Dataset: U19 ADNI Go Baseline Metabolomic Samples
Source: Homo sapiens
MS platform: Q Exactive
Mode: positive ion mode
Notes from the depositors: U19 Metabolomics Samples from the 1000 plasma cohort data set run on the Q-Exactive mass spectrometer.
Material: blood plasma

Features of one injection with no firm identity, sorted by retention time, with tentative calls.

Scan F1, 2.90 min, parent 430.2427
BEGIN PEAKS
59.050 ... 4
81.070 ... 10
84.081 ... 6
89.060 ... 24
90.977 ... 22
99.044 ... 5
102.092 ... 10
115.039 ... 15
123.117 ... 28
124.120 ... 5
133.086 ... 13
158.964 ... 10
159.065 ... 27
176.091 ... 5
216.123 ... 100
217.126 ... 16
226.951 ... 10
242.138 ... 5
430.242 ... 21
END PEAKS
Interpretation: Tentatively COC(=O)CCC(=O)OCCN1C(C)(C)CC(OC(=O)CCC(=O)OC)CC1(C)C (C21H35NO8, [M+H]+). Confidence 0.66.
Peak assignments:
- 59.050 C3H7O+
- 81.070 C6H9+
- 84.081 C5H10N+
- 89.060 C4H9O2+
- 99.044 C5H7O2+
- 102.092 C5H12NO+
- 115.039 C5H7O3+
- 123.117 C9H15+
- 133.086 C6H13O3+
- 159.065 C7H11O4+
- 176.091 C7H14NO4+
- 216.123 C10H18NO4+
- 242.138 C12H20NO4+
- 430.242 precursor
Structure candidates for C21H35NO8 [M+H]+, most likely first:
- COC(=O)CCC(=O)OCCN1C(C)(C)CC(OC(=O)CCC(=O)OC)CC1(C)C (0.66)
- other (0.34)

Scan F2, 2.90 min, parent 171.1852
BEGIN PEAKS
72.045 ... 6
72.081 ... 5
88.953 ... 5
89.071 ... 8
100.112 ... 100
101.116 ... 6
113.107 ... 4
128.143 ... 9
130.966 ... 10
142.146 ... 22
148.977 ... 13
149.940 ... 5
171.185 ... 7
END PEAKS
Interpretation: Ion C10H23N2+, likely [M+H]+ of C10H22N2; structure open. Confidence 0.89.
Peak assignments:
- 72.081 C4H10N+ (loss of C6H13N)
- 100.112 C6H14N+ (loss of C4H9N)
- 113.107 C6H13N2+ (loss of C4H10)
- 128.143 C8H18N+ (loss of C2H5N)
- 171.185 precursor
Structure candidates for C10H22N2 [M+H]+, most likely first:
- N,N,N',N'-tetraethylethene-1,2-diamine, CCN(C=CN(CC)CC)CC (0.17)
- other (0.83)

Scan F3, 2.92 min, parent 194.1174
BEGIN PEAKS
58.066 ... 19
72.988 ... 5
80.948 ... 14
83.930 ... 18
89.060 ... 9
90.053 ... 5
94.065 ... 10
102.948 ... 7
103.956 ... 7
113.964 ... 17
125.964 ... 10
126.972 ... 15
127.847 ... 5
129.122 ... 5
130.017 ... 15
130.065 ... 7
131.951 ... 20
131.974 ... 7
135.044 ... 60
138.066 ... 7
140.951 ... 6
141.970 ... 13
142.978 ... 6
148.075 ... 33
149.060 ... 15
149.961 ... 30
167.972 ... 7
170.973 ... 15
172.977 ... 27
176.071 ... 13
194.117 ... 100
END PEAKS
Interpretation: Composition C11H16NO2+; not identified further. A better scan would help confirm this.

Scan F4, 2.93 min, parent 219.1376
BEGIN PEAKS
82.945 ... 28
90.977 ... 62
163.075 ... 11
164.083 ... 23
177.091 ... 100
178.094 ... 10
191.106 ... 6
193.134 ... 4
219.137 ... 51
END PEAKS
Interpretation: Ion C14H19O2+, likely [M+H]+ of C14H18O2; structure open. Confidence 0.73.
Peak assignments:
- 163.075 C10H11O2+ (loss of C4H8)
- 164.083 C10H12O2+•
- 177.091 C11H13O2+ (loss of C3H6)
- 191.106 C12H15O2+ (loss of C2H4)
- 219.137 precursor
Structure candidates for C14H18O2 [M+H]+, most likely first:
- 2,2,7,7-tetramethyl-3,6-dihydrofuro[3,2-g][1]benzofuran, CC1(C)Cc2ccc3c(c2O1)OC(C)(C)C3 (0.37)
- 2,2-dimethyl-7-(2-methylprop-2-enoxy)-3H-1-benzofuran, C=C(C)COc1cccc2c1OC(C)(C)C2 (0.16)
- 3,8-dimethyl-2,3,4,7,8,9-hexahydropyrano[2,3-g]chromene, CC1COc2cc3c(cc2C1)OCC(C)C3 (0.06)
- other (0.41)

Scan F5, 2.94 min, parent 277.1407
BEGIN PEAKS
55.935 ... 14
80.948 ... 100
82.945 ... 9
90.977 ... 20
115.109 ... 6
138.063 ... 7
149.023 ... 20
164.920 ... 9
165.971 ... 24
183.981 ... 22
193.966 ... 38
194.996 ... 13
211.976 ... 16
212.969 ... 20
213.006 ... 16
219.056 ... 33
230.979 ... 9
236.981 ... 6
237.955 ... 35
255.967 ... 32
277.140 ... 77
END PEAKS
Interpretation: Ion formula probably C14H22NaO4+. Another ion of the same compound would help confirm this. Much of the strong signal is not assigned to this ion.

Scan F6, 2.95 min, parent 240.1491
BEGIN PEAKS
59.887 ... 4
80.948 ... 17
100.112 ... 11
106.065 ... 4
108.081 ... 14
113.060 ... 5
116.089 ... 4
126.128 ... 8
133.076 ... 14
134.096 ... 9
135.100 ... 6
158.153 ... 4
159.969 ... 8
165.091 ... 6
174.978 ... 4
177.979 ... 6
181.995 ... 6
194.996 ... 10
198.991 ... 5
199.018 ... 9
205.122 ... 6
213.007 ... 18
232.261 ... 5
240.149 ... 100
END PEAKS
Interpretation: Ion formula probably C15H18N3+.

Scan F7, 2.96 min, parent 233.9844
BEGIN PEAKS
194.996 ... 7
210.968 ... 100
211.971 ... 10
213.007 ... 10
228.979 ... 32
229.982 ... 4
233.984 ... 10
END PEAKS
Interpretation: Reads as inorganic or metal-containing ion. Confidence 0.80.

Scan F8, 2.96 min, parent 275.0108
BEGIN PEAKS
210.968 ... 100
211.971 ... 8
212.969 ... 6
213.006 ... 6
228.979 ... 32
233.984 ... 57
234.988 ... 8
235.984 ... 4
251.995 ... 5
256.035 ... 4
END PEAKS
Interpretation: Reads as inorganic or metal-containing ion. Confidence 0.80.

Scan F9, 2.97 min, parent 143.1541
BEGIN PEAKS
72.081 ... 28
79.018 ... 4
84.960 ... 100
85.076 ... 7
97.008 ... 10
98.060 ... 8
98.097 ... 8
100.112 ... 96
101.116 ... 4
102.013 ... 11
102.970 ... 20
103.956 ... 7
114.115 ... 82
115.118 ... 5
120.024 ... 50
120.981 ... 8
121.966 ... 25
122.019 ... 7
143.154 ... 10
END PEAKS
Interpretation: Ion C8H19N2+, likely [M+H]+ of C8H18N2; structure open. Much of the strong signal is not assigned to this ion.

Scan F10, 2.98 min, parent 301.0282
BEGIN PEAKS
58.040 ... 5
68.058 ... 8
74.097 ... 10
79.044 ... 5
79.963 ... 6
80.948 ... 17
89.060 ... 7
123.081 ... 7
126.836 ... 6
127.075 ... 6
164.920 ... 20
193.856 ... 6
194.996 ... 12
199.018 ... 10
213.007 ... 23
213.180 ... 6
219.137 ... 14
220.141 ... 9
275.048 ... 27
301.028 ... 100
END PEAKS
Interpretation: Small ions: 89.060 C4H9O2+. Often a marker: 89.060 (polyethylene glycol unit); isomers are possible. No confident formula. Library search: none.

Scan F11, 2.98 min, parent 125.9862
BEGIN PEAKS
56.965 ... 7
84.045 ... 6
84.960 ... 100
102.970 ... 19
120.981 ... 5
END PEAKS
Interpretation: Probably not a sample metabolite as such: calcium adduct ion, CaC3H4NO2+. Confidence 0.65.

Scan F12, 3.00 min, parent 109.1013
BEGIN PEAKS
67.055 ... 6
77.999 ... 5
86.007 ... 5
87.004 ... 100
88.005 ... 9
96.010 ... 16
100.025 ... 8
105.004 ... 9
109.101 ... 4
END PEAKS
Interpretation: Composition C8H13+; not identified further. May be an in-source fragment. Much of the strong signal is not assigned to this ion.

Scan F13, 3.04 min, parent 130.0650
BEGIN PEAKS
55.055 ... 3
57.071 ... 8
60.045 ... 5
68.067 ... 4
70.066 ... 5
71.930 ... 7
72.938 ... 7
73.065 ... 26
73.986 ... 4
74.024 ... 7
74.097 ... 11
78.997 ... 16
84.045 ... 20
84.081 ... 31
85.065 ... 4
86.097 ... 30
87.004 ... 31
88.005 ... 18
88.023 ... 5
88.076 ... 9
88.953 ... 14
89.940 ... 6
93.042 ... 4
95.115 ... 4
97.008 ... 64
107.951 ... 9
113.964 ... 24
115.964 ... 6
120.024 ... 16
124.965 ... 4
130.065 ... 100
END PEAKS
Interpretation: Composition C9H8N+; not identified further. May be an in-source fragment. Much of the strong signal is not assigned to this ion.

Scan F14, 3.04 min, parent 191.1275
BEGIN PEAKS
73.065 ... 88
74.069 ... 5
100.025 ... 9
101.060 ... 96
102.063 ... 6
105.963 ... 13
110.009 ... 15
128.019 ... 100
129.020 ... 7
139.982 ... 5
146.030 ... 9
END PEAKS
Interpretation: Ion C9H19O4+, likely [M+H]+ of C9H18O4; structure open. Confidence 0.96.
Peak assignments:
- 73.065 C4H9O+
- 101.060 C5H9O2+ (loss of C4H10O2)
Structure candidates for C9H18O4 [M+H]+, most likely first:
- 1-(1-methoxypropan-2-yloxy)propan-2-yl acetate, COCC(C)OCC(C)OC(C)=O (0.35)
- other (0.65)

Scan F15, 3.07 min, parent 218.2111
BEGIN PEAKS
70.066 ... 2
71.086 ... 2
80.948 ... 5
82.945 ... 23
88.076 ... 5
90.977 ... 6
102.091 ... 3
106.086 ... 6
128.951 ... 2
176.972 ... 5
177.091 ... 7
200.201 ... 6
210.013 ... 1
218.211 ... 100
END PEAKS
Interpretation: Composition C12H28NO2+; not identified further.

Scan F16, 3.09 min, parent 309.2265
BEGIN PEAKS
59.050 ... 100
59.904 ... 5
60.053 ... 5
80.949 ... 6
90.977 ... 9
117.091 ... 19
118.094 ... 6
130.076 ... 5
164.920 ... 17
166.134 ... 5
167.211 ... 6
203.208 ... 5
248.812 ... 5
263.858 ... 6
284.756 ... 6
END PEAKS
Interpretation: Tentatively PPG (5), CC(O)COC(C)COC(C)COC(C)COC(C)CO (C15H32O6, [M+H]+). Class: Organooxygen compounds. A better scan would help confirm this. Confidence 0.53.
Peak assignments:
- 59.050 C3H7O+
- 117.091 C6H13O2+
Structure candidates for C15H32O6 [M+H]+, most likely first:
- PPG (5), CC(O)COC(C)COC(C)COC(C)COC(C)CO (0.53)
- CC(O)COC(C)COCC(C)OCC(C)OCC(C)O (0.06)
- other (0.41)
